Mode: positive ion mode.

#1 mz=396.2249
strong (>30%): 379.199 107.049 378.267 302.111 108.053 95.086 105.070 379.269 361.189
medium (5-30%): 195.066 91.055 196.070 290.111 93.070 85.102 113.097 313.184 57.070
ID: Losses from the precursor: NH3 to 379.199, H2O + NH3 to 361.189. Fragments with one fitting formula: 113.097 C7H13O+, 105.070 C8H9+, 95.086 C7H11+, 93.070 C7H9+, 91.055 C7H7+, 85.102 C6H13+, 57.070 C4H9+. Possible markers: 91.055 (benzyl or tropylium). RT = 6.5 min

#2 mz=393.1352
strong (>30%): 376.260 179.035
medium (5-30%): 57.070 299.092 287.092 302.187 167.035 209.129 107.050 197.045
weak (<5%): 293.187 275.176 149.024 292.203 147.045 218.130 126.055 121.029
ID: Ion formula C23H21O6+; adduct and structure open. Some main peaks are unassigned, so the spectrum may be mixed. RT = 6.5 min

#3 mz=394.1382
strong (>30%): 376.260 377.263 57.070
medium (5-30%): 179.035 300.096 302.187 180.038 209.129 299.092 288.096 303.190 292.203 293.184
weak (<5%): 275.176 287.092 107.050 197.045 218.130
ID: Ion formula C23H21O6+; adduct and structure open. What was isolated is the M+1 isotope of that ion. RT = 6.5 min

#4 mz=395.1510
strong (>30%): 107.050 [C7H7O+] 377.264 301.108 [C17H17O5+] 195.066 [C10H11O4+]
medium (5-30%): 378.266 289.108 [C16H17O5+] 177.055 [C10H9O3+] 153.055 [C8H9O3+] 57.070 [C4H9+] 183.066 [C9H11O4+] 179.035 [C9H7O4+]
weak (<5%): 303.190 149.061 [C9H9O2+] 58.074 180.038 91.055 207.066 147.044
ID: Tentatively COc1cc(O)c(Cc2ccccc2O)c(O)c1C(=O)CCc1ccc(O)cc1 (C23H22O6, [M+H]+). Class: Diarylheptanoids. Confidence 0.59. RT = 6.5 min.
Chance of each structure for C23H22O6 [M+H]+: COc1cc(O)c(Cc2ccccc2O)c(O)c1C(=O)CCc1ccc(O)cc1 59%; none of these 41%

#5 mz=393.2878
strong (>30%): 376.261 [C21H34N3O3+]
medium (5-30%): 179.035 57.070 [C4H9+] 299.093 287.092 302.187 209.129 [C11H17N2O2+]
weak (<5%): 167.035 107.050 [C7H7O+] 275.176 [C16H23N2O2+] 293.187 [C16H25N2O3+] 149.024 292.203 197.045 147.045 218.130 126.055
ID: Likely CC(C)(C)C(=O)Nc1cc(NC(=O)C(C)(C)C)cc(NC(=O)C(C)(C)C)c1 (C21H33N3O3, [M+NH4]+). Confidence 0.75. RT = 6.6 min.
Chance of each structure for C21H33N3O3 [M+NH4]+: CC(C)(C)C(=O)Nc1cc(NC(=O)C(C)(C)C)cc(NC(=O)C(C)(C)C)c1 75%; none of these 25%

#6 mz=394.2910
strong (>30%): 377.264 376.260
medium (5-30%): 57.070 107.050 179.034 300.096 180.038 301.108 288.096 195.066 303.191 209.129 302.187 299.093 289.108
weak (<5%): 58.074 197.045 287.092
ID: Ion formula probably C21H37N4O3+. What was isolated is the M+1 isotope of that ion. RT = 6.6 min

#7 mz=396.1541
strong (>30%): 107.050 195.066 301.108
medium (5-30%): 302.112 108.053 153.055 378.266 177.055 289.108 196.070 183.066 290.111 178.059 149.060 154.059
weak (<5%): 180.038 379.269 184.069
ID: Ion formula probably C23H23O6+. What was isolated is the M+1 isotope of that ion. Confidence 0.59. RT = 6.6 min

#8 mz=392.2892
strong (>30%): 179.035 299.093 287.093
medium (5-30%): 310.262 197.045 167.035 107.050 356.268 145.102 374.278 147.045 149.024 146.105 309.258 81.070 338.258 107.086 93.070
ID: Ion formula C24H39O4+; adduct and structure open. What was isolated is the M+1 isotope of that ion. RT = 6.6 min

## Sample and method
Species: Mus musculus
Instrument: Q Exactive
Dataset: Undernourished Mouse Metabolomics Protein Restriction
